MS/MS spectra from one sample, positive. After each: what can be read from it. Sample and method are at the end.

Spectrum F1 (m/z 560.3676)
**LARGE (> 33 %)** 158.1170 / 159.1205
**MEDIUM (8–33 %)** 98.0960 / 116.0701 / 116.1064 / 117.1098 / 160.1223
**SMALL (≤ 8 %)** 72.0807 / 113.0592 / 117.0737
Fragments with one fitting formula: 158.1170 C8H16NO2+, 116.1064 C6H14NO+, 116.0701 C5H10NO2+, 113.0592 C6H9O2+, 98.0960 C6H12N+. Observed at 312 s.

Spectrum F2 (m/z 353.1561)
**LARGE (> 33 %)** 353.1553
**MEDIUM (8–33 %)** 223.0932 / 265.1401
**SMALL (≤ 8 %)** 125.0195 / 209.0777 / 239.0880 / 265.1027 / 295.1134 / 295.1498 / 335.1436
Tentative composition C16H26NaO7+. Observed at 233 s.
Fragment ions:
125.0195 C4H6NaO3+
209.0777 C9H14NaO4+ (C7H12O3 lost)
223.0932 C10H16NaO4+ (C6H10O3 lost)
239.0880 C10H16NaO5+ (C6H10O2 lost)
265.1027 C12H18NaO5+ (C4H8O2 lost)
265.1401 C13H22NaO4+ (C3H4O3 lost)
295.1134 C13H20NaO6+ (C3H6O lost)
295.1498 C14H24NaO5+ (C2H2O2 lost)
353.1553 precursor
Structure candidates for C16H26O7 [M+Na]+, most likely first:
tetranor-PGFM, O=C(O)CCCCC(=O)CCC1C(O)CC(O)C1CCC(=O)O: 15%
other: 85%

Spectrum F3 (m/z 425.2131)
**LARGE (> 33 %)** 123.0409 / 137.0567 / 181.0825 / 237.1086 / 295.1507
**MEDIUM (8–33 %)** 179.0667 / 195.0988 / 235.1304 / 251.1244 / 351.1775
Likely formula C20H34O8 ([M+Na]+, ion C20H34NaO8+). Observed at 459 s.
Fragment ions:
123.0409 C5H8NaO2+
137.0567 C6H10NaO2+
179.0667 C8H12NaO3+
181.0825 C8H14NaO3+
195.0988 C9H16NaO3+
235.1304 C12H20NaO3+ (C8H14O5 lost)
237.1086 C11H18NaO4+ (C9H16O4 lost)
251.1244 C12H20NaO4+ (C8H14O4 lost)
295.1507 C14H24NaO5+ (C6H10O3 lost)

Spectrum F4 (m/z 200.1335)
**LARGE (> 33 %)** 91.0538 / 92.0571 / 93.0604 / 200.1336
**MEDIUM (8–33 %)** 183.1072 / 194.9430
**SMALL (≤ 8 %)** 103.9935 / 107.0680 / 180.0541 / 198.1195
Losses from the precursor: NH3 to 183.1072. Observed at 232 s.

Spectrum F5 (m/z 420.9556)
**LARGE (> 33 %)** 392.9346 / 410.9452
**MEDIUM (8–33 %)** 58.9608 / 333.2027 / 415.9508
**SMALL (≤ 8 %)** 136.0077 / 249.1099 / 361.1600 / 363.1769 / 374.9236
Reads as inorganic or metal-containing ion. Observed at 370 s.

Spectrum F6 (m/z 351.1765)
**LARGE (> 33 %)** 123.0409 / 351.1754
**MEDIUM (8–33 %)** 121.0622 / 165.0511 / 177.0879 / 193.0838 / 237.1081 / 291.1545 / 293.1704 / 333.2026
Tentative composition C17H28NaO6+. This scan alone may not settle the call. Observed at 489 s.
Fragment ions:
121.0622 C6H10NaO+
123.0409 C5H8NaO2+
165.0511 C7H10NaO3+ (C10H18O3 lost)
177.0879 C9H14NaO2+ (C8H14O4 lost)
237.1081 C11H18NaO4+ (C6H10O2 lost)
291.1545 C15H24NaO4+ (C2H4O2 lost)
293.1704 C15H26NaO4+ (C2H2O2 lost)
351.1754 precursor

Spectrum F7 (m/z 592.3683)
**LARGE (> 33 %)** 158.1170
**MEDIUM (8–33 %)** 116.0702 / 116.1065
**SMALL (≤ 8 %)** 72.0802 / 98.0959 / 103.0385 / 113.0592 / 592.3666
Formula candidates: C29H54NO11+ (score 0.82, explains 100%). Fragments with one fitting formula: 158.1170 C8H16NO2+, 116.1065 C6H14NO+, 116.0702 C5H10NO2+, 98.0959 C6H12N+. Observed at 244 s.

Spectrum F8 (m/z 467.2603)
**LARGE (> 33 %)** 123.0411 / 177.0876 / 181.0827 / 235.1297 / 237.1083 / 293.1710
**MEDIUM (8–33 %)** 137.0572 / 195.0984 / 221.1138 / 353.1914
Formula candidates: C23H40NaO8+ (score 0.23, explains 91%). Observed at 493 s.

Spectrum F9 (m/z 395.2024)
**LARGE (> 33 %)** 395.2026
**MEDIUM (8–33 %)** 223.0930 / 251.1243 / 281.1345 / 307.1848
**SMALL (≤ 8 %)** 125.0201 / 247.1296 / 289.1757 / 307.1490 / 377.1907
Likely formula C19H32O7 ([M+Na]+, ion C19H32NaO7+). Observed at 300 s.
Fragment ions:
125.0201 C4H6NaO3+
223.0930 C10H16NaO4+ (C9H16O3 lost)
247.1296 C13H20NaO3+ (C6H12O4 lost)
251.1243 C12H20NaO4+ (C7H12O3 lost)
281.1345 C13H22NaO5+ (C6H10O2 lost)
289.1757 C16H26NaO3+ (C3H6O4 lost)
377.1907 C19H30NaO6+ (H2O lost)
395.2026 precursor

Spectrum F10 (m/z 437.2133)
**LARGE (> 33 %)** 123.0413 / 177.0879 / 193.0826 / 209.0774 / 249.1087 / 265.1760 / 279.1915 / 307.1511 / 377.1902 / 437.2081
No confident match or formula. Observed at 470 s.

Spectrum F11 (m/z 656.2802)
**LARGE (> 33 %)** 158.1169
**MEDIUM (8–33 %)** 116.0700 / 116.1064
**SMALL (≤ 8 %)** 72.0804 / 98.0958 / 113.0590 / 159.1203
Formula candidates: C33H42N3O11+ (score 0.14, explains 95%). Fragments with one fitting formula: 158.1169 C8H16NO2+, 116.1064 C6H14NO+, 116.0700 C5H10NO2+, 98.0958 C6H12N+. Observed at 308 s.

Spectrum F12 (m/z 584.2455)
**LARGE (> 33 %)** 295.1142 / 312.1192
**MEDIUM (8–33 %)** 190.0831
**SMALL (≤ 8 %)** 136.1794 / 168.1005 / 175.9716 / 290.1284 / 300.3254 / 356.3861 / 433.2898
Tentative composition C29H39NNaO10+. Observed at 206 s.
Fragment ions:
190.0831 C9H13NNaO2+
295.1142 C13H20NaO6+
312.1192 C16H19NNaO4+

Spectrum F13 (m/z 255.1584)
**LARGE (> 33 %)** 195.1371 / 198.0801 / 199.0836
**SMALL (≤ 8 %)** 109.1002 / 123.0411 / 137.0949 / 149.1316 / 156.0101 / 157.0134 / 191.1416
Ion formula C14H23O4+; adduct and structure open. This scan alone may not settle the call. Observed at 441 s.

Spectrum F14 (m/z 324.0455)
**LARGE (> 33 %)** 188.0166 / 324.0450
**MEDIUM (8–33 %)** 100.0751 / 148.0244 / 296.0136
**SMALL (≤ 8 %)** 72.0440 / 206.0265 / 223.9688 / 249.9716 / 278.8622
Losses from the precursor: C2H4 to 296.0136. Fragments with one fitting formula: 100.0751 C5H10NO+. Observed at 430 s.

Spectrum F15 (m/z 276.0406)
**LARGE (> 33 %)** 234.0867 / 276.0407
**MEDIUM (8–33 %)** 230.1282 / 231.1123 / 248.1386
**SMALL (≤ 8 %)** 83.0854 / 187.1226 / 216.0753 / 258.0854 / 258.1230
Ion formula C10H11N3NaO3S+; adduct and structure open. This ion alone may not settle the call. Observed at 255 s.

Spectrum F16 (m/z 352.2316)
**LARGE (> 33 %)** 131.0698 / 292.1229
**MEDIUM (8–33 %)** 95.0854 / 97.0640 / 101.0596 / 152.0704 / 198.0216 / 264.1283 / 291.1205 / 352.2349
Fragments with one fitting formula: 152.0704 C8H10NO2+, 131.0698 C6H11O3+, 101.0596 C5H9O2+, 97.0640 C6H9O+, 95.0854 C7H11+. Observed at 276 s.

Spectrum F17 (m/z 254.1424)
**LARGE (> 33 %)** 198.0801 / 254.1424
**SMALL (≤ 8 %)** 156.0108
Likely Irgarol, CSc1nc(NC2CC2)nc(NC(C)(C)C)n1 (C11H19N5S, [M+H]+). Likely class: Triazines. Observed at 454 s.
Fragment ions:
198.0801 C7H12N5S+ (C4H8 lost)
254.1424 precursor
Structure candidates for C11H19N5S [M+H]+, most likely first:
Irgarol, CSc1nc(NC2CC2)nc(NC(C)(C)C)n1: 79%
other: 21%

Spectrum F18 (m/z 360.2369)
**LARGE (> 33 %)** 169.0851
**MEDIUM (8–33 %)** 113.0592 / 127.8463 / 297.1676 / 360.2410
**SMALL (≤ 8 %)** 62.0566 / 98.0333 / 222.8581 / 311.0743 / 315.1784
Ion formula C18H34NO6+; adduct and structure open. This scan alone may not settle the call. Observed at 271 s.
Fragment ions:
113.0592 C6H9O2+
169.0851 C9H13O3+ (C9H21NO3 lost)
297.1676 C16H25O5+ (C2H9NO lost)
315.1784 C16H27O6+ (C2H7N lost)

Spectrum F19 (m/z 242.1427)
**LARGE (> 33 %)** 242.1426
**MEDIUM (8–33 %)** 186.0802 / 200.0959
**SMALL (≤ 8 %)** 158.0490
Likely Terbutryn, CCNc1nc(NC(C)(C)C)nc(SC)n1 (C10H19N5S, [M+H]+). Observed at 394 s.
Fragment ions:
186.0802 C6H12N5S+ (C4H8 lost)
200.0959 C7H14N5S+ (C3H6 lost)
242.1426 precursor
Structure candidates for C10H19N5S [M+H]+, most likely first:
Terbutryn, CCNc1nc(NC(C)(C)C)nc(SC)n1: 74%
other: 26%

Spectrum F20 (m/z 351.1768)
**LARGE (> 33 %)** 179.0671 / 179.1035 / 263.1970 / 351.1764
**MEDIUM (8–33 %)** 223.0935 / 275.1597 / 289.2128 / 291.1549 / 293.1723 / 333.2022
Likely formula C17H28O6 ([M+Na]+, ion C17H28NaO6+). Observed at 407 s.
Fragment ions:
179.0671 C8H12NaO3+ (C9H16O3 lost)
179.1035 C9H16NaO2+ (C8H12O4 lost)
223.0935 C10H16NaO4+ (C7H12O2 lost)
263.1970 C15H28NaO2+ (C2O4 lost)
275.1597 C15H24NaO3+ (C2H4O3 lost)
291.1549 C15H24NaO4+ (C2H4O2 lost)
351.1764 precursor

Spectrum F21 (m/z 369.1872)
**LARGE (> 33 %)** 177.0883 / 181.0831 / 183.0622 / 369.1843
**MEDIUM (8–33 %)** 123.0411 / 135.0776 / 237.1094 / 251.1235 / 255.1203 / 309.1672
Formula candidates: C17H30NaO7+ (score 0.27, explains 77%). Observed at 408 s.

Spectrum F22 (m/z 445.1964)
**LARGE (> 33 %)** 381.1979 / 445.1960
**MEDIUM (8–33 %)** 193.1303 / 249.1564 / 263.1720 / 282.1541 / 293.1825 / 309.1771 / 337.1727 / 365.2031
Tentatively Lincomycin sulfoxide, CCCC1CC(C(=O)NC(C(C)O)C2OC([S+](C)[O-])C(O)C(O)C2O)N(C)C1 or a related isomer (C18H34N2O7S, [M+Na]+). Likely class: Carboxylic acids and derivatives. Observed at 37 s.
Fragment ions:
193.1303 C9H18N2NaO+
249.1564 C12H22N2NaO2+ (C6H12O5S lost)
263.1720 C13H24N2NaO2+ (C5H10O5S lost)
282.1541 C11H24NO7+ (C7H10NNaS lost)
293.1825 C14H26N2NaO3+ (C4H8O4S lost)
309.1771 C14H26N2NaO4+ (C4H8O3S lost)
337.1727 C15H26N2NaO5+ (C3H8O2S lost)
365.2031 C17H30N2NaO5+ (CH4O2S lost)
381.1979 C17H30N2NaO6+ (CH4OS lost)
445.1960 precursor
Structure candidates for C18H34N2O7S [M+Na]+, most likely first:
Lincomycin sulfoxide, CCCC1CC(C(=O)NC(C(C)O)C2OC([S+](C)[O-])C(O)C(O)C2O)N(C)C1: 30%
other: 70%

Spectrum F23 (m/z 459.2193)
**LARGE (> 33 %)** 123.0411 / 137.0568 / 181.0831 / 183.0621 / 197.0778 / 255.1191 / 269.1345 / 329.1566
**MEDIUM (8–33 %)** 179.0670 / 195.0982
Formula candidates: C20H36NaO10+ (score 0.27, explains 93%). Observed at 401 s.

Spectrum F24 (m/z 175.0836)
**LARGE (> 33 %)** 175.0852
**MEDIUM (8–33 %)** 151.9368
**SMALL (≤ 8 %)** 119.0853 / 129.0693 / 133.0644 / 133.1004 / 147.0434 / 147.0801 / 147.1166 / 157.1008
Ion formula C8H12N2NaO+; adduct and structure open. This ion alone may not settle the call. Observed at 139 s.

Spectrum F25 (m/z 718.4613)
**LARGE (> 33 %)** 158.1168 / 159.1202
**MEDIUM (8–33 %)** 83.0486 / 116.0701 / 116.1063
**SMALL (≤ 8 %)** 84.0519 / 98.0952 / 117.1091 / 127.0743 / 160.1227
Tentative composition C39H64N3O9+. Observed at 376 s.
Fragment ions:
83.0486 C5H7O+
98.0952 C6H12N+
116.0701 C5H10NO2+
116.1063 C6H14NO+
127.0743 C7H11O2+
158.1168 C8H16NO2+

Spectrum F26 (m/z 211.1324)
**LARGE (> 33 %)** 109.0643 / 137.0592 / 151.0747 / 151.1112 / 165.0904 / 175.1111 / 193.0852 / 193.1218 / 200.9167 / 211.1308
Losses from the precursor: H2O to 193.1218, 2 H2O to 175.1111, C2H6O to 165.0904, C2H4O2 to 151.1112. Fragments with one fitting formula: 151.1112 C10H15O+, 109.0643 C7H9O+. Observed at 75 s.

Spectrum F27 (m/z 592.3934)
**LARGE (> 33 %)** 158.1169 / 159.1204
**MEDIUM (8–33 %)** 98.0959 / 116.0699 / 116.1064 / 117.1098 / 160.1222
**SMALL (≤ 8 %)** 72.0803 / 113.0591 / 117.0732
Fragments with one fitting formula: 158.1169 C8H16NO2+, 116.1064 C6H14NO+, 116.0699 C5H10NO2+, 98.0959 C6H12N+. Observed at 304 s.

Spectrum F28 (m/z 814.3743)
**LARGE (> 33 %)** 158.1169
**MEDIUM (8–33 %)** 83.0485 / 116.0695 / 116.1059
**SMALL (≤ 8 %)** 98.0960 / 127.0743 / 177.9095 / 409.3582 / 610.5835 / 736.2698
Fragments with one fitting formula: 158.1169 C8H16NO2+, 98.0960 C6H12N+, 83.0485 C5H7O+. Observed at 390 s.

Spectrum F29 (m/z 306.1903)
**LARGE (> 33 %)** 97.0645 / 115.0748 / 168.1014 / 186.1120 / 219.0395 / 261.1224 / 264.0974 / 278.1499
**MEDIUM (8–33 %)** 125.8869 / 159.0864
Tentative composition C14H28NO6+. This scan alone may not settle the call. Observed at 214 s.

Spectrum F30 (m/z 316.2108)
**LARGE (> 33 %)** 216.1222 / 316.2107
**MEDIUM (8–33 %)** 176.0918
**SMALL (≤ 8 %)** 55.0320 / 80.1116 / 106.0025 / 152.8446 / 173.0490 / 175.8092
Tentative composition C16H30NO5+. Observed at 150 s.
Fragment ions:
176.0918 C7H14NO4+ (C9H16O lost)
216.1222 C10H18NO4+ (C6H12O lost)
316.2107 precursor
Structure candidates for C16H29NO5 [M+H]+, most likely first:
C=C(CC(=O)OC)OOCCN1C(C)(C)CC(O)CC1(C)C: 14%
COC(=O)CCC(=O)OCCN1C(C)(C)CC(O)CC1(C)C: 7%
other: 79%

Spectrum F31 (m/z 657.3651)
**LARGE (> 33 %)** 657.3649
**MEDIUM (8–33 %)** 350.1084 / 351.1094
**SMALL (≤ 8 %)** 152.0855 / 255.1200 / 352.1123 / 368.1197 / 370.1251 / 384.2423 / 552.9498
Tentative composition C28H58NaO15+. This ion alone may not settle the call. Observed at 258 s.

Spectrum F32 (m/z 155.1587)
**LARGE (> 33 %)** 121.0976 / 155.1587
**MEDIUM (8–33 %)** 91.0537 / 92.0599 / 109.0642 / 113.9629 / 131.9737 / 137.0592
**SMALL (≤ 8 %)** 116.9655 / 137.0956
Unassigned. Observed at 41 s.

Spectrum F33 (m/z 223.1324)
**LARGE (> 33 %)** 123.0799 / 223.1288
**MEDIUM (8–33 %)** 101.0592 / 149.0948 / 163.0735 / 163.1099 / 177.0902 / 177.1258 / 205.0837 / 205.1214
Formula candidates: C13H19O3+ (score 0.84, explains 43%). If C13H19O3+: fragments: 205.1214 C13H17O2+, 177.1258 C12H17O+, 177.0902 C11H13O2+, 149.0948 C10H13O+, 123.0799 C8H11O+, 101.0592 C5H9O2+. Losses from the precursor: H2O to 205.1214, CH2O2 to 177.1258, C2H6O to 177.0902. Observed at 65 s.

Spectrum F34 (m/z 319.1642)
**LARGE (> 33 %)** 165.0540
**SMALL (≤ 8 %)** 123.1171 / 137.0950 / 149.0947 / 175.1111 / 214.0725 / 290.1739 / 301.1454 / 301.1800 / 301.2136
Likely formula C17H22N2O4 ([M+H]+, ion C17H23N2O4+). Observed at 499 s.
Fragment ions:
165.0540 C9H9O3+ (C8H14N2O lost)

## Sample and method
Instrument: LTQ Orbitrap Elite
Run details: material: sea spray aerosol on filter; run type: standard
Dataset: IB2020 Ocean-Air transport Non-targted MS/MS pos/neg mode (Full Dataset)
